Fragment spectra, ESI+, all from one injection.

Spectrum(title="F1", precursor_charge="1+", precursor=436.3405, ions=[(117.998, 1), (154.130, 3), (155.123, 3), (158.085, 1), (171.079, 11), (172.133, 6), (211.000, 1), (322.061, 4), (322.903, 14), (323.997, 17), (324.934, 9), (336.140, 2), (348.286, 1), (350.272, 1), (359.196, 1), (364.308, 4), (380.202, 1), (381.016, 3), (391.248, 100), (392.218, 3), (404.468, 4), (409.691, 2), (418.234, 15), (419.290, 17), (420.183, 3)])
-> Best ion formula, uncertain: C26H46NO4+. A better scan would help confirm this. Much of the strong signal is not assigned to this ion. Observed at 39.2 min.

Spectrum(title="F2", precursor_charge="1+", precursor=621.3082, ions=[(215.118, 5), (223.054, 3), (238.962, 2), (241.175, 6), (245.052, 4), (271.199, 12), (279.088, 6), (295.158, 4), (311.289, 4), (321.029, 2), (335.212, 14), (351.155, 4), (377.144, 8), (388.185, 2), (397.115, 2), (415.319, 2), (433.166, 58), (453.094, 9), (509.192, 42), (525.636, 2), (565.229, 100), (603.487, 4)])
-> Ion formula C33H51O7P2+; adduct and structure open. A better scan would help confirm this. Observed at 39.2 min.

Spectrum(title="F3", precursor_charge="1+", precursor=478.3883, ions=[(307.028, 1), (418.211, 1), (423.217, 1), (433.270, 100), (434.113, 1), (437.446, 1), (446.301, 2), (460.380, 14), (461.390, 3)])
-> Best ion formula, uncertain: C29H52NO4+. A better scan would help confirm this. Much of the strong signal is not assigned to this ion. Observed at 39.3 min.

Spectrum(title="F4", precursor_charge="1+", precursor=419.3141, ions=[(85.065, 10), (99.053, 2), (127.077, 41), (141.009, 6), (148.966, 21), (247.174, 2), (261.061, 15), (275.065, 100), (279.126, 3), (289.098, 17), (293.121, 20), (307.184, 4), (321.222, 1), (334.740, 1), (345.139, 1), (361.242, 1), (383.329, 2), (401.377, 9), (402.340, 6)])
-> Ion formula C26H43O4+; adduct and structure open. A better scan would help confirm this. Much of the strong signal is not assigned to this ion. Observed at 39.4 min.

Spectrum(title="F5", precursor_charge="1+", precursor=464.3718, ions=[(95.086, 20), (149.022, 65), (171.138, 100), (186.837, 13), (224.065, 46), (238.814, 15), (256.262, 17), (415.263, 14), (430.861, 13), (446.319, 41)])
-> Best ion formula, uncertain: C28H50NO4+. Estimated probability 0.66. Observed at 39.4 min.
Ranked candidates for C28H46O4 [M+NH4]+: 9% Didecyl phthalate, CCCCCCCCCCOC(=O)c1ccccc1C(=O)OCCCCCCCCCC | 3% bis(2-propylheptyl) benzene-1,2-dicarboxylate, CCCCCC(CCC)COC(=O)c1ccccc1C(=O)OCC(CCC)CCCCC | 88% other

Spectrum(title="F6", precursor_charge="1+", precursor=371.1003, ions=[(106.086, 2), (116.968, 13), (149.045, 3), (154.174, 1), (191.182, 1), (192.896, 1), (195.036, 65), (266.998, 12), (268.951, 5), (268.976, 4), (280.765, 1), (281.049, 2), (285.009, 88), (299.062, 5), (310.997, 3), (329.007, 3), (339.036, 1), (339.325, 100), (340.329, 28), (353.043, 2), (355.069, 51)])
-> Likely siloxane background ion. A better scan would help confirm this. Estimated probability 0.93. Observed at 39.6 min.

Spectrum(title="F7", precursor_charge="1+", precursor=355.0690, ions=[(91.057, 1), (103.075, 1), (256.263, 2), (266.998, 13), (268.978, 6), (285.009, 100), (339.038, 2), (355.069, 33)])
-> Likely siloxane background ion. Estimated probability 0.95. Observed at 39.7 min.

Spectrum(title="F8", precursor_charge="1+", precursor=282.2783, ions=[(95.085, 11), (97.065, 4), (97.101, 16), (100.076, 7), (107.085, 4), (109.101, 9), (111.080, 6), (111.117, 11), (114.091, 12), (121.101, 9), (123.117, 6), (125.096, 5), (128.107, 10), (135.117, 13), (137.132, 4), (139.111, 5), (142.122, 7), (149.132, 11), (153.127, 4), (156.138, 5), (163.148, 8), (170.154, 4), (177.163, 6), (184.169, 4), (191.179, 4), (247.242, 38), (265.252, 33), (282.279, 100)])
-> Tentatively the lipid FA 18:1 amide (C18H35NO, [M+H]+). Estimated probability 0.53. Observed at 39.8 min.

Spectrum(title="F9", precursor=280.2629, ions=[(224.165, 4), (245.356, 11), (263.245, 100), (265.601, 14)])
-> Ion formula C18H34NO+; adduct and structure open. A better scan would help confirm this. Much of the strong signal is not assigned to this ion. Observed at 39.8 min.

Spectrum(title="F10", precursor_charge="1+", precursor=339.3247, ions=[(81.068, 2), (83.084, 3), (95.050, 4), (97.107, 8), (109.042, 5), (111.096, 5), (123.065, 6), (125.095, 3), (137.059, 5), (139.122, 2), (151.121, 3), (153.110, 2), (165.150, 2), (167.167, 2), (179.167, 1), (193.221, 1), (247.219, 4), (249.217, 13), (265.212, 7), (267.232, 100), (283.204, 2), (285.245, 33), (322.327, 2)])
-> Tentatively the lipid FA 18:1 ester of butanol (C22H42O2, [M+H]+). Estimated probability 0.55. Observed at 39.9 min.

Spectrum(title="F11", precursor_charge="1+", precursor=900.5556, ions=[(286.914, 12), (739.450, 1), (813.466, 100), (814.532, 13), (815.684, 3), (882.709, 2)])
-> Best ion formula, uncertain: C47H83NO13P+. Another ion of the same compound would help confirm this. Much of the strong signal is not assigned to this ion. Observed at 39.9 min.

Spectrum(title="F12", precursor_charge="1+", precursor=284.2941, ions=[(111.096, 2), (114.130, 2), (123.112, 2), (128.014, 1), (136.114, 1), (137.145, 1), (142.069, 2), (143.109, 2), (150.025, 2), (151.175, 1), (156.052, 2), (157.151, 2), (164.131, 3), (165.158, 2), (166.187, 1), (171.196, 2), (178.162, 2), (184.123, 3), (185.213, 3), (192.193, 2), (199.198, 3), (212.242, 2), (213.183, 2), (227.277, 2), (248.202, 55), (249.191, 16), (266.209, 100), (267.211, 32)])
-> Best ion formula, uncertain: C18H38NO+. Much of the strong signal is not assigned to this ion. Observed at 40.0 min.

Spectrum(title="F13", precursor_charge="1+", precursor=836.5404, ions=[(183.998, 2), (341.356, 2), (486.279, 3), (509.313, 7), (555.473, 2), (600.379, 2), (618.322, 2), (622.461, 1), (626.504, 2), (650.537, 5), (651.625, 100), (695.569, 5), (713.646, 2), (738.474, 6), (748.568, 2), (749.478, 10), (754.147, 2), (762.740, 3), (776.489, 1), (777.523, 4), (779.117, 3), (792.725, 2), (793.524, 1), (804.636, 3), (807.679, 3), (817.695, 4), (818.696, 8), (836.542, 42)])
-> Best ion formula, uncertain: C46H79NO10P+. A better scan would help confirm this. Much of the strong signal is not assigned to this ion. Observed at 40.1 min.

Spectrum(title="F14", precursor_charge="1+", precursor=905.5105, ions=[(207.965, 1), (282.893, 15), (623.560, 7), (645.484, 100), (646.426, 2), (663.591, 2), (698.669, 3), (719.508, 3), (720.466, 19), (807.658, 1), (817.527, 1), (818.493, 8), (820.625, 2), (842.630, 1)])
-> Tentatively the lipid PI 38:6 (C47H79O13P, [M+Na]+). Estimated probability 0.51. Observed at 40.2 min.

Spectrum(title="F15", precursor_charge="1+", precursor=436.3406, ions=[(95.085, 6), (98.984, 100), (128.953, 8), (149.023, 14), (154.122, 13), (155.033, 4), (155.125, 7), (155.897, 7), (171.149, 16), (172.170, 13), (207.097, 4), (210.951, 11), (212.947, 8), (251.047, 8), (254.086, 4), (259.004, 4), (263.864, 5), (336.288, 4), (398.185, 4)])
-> Best ion formula, uncertain: C26H46NO4+. Another ion of the same compound would help confirm this. Much of the strong signal is not assigned to this ion. Observed at 40.3 min.

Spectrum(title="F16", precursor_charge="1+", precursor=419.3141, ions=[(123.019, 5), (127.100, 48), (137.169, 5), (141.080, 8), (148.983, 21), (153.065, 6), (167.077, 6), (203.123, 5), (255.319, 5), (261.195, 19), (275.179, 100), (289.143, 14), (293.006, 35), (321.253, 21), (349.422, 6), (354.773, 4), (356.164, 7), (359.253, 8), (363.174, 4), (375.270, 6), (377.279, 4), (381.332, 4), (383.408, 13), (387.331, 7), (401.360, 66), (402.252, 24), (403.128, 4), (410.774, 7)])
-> Ion formula C26H43O4+; adduct and structure open. A better scan would help confirm this. Observed at 40.5 min.

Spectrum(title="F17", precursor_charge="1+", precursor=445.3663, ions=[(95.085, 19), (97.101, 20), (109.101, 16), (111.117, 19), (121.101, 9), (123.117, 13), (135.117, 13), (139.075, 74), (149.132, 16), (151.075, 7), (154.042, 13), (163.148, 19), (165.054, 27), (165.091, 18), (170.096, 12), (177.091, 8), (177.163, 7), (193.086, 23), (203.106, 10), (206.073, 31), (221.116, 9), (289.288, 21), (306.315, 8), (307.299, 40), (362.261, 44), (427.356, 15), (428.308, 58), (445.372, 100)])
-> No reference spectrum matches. No confident formula. Mass differences fit H2O to 427.356. By mass alone: 163.148 C12H19+, 149.132 C11H17+, 135.117 C10H15+, 123.117 C9H15+, 111.117 C8H15+, 109.101 C8H13+, 97.101 C7H13+, 95.085 C7H11+. Observed at 40.5 min.

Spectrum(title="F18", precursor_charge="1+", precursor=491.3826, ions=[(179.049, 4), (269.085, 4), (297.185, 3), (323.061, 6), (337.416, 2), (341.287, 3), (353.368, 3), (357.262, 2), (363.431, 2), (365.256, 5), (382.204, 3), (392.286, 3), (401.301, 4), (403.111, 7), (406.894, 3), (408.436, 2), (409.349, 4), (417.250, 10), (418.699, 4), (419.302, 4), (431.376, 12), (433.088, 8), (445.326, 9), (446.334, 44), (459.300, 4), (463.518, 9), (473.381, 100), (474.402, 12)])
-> Best ion formula, uncertain: C29H51N2O4+. A better scan would help confirm this. Much of the strong signal is not assigned to this ion. Observed at 40.7 min.

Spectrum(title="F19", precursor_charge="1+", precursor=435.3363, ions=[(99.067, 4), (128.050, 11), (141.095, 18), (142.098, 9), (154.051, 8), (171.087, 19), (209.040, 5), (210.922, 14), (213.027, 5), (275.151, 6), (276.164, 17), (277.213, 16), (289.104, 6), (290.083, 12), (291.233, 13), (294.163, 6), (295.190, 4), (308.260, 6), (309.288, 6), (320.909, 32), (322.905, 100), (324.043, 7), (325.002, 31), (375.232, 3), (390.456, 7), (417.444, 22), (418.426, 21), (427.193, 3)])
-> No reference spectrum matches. No confident formula. By mass alone: 171.087 C6H11N4O2+, 128.050 C9H6N+. Observed at 40.7 min.

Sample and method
Organism or sample type: Mus musculus
MS platform: LTQ Orbitrap Velos
Study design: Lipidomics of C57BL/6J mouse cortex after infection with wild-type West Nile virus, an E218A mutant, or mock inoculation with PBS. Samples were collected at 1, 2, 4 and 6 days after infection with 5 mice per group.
Run details: material: brain cortex; treatment: mock (PBS); strain: C57BL/6J; extract: MPLEx chloroform/methanol, lipid phase; time: 1 days; method: LC-MS/MS lipidomics, positive mode, C18 150 mm
Data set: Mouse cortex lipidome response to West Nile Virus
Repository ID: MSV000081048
